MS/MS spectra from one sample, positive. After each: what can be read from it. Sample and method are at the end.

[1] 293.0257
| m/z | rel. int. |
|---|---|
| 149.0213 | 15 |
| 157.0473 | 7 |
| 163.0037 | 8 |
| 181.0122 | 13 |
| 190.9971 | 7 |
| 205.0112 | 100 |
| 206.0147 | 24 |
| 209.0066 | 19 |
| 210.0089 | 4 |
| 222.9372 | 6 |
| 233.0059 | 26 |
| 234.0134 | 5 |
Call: Tentative composition C13H9O8+. RT = 7.1 min.
Fragment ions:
m/z 209.0066 C9H5O6+
m/z 181.0122 C8H5O5+

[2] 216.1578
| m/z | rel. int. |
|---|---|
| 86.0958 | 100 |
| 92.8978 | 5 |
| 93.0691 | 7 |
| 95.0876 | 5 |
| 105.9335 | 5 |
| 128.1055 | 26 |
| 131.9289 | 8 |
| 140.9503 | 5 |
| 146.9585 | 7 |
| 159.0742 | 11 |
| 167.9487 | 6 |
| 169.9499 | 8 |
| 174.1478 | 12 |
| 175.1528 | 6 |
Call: Tentatively Ethyl 3-(N-butylacetamido)propionate, CCCCN(CCC(=O)OCC)C(C)=O (C11H21NO3, [M+H]+). Likely class: Carboxylic acids and derivatives. RT = 7.1 min.
Fragment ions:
m/z 174.1478 C9H20NO2+
m/z 128.1055 C7H14NO+
m/z 93.0691 C7H9+
m/z 86.0958 C5H12N+
Chance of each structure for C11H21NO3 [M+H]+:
Ethyl 3-(N-butylacetamido)propionate, CCCCN(CCC(=O)OCC)C(C)=O (0.56)
none of these (0.44)

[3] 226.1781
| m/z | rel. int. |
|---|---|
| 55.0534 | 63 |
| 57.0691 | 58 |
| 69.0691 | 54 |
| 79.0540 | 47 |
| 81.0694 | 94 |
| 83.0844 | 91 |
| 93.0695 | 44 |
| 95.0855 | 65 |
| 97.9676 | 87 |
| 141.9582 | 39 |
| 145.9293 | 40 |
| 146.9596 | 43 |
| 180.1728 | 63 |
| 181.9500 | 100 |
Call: Tentative composition C13H24NO2+. This scan alone may not settle the call. Much of the strong signal is not assigned to this ion. RT = 7.1 min

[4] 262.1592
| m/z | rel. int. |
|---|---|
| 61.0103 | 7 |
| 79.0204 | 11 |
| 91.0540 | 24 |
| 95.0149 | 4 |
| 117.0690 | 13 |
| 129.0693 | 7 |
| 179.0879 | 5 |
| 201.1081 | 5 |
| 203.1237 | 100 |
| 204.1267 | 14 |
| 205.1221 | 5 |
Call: Low-mass fragments fit 129.0693 C10H9+, 117.0690 C9H9+, 91.0540 C7H7+. Commonly read as 91.0540 (benzyl or tropylium), though other structures fit. No formula scored well. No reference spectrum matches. RT = 7.2 min

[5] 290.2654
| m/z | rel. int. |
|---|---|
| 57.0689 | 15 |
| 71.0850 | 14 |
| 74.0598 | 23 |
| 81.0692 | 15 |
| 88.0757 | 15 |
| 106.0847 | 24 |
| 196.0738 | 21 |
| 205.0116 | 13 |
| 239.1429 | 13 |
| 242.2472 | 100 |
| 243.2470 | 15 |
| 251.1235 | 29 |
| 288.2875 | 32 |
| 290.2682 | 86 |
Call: Low-mass fragments fit 88.0757 C4H10NO+, 81.0692 C6H9+, 74.0598 C3H8NO+, 71.0850 C5H11+, 57.0689 C4H9+. No formula scored well. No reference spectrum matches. RT = 7.3 min

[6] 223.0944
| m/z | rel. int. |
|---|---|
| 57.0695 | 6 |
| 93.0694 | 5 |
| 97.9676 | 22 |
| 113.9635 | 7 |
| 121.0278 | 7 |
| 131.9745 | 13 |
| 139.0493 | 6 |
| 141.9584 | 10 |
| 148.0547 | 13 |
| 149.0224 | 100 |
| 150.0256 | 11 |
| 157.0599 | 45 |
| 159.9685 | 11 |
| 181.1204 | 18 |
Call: Tentatively Diethyl phthalate, CCOC(=O)c1ccccc1C(=O)OCC (C12H14O4, [M+H]+). Much of the strong signal is not assigned to this ion. RT = 7.5 min

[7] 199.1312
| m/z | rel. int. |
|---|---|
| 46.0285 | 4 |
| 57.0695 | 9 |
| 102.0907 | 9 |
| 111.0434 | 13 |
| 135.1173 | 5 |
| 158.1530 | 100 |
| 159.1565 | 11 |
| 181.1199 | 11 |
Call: Tentative composition C11H19O3+. This spectrum alone may not be enough to confirm it. Much of the strong signal is not assigned to this ion. RT = 7.6 min

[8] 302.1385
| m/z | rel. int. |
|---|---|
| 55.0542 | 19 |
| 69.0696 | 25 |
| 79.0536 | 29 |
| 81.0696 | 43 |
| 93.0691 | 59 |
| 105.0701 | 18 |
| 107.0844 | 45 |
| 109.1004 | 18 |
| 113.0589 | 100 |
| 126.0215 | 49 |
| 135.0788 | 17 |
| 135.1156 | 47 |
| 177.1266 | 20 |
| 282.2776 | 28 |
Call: Tentative composition C14H24NO4S+. RT = 7.9 min.
Fragment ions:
m/z 177.1266 C12H17O+
m/z 135.1156 C10H15+
m/z 135.0788 C9H11O+
m/z 126.0215 C2H8NO3S+
m/z 113.0589 C6H9O2+
m/z 109.1004 C8H13+
m/z 107.0844 C8H11+
m/z 105.0701 C8H9+
m/z 93.0691 C7H9+
m/z 81.0696 C6H9+
m/z 79.0536 C6H7+
m/z 69.0696 C5H9+
m/z 55.0542 C4H7+

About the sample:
Organisms in the study include: Taonia atomaria, Dictyota dichotoma, Dictyota spiralis, Padina pavonica
Acquired on: HR-LCMS q-Tof
Study design: Surface extracts (5 s methanol) and total extracts (24 h methanol) of four brown algae species were profiled by LC-MS. The design allows comparison of surface versus whole-tissue metabolomes across species.
Sample: material: brown alga thallus
Title: 4 seaweed surface and total metabolome Villefranche CMAPO project
Repository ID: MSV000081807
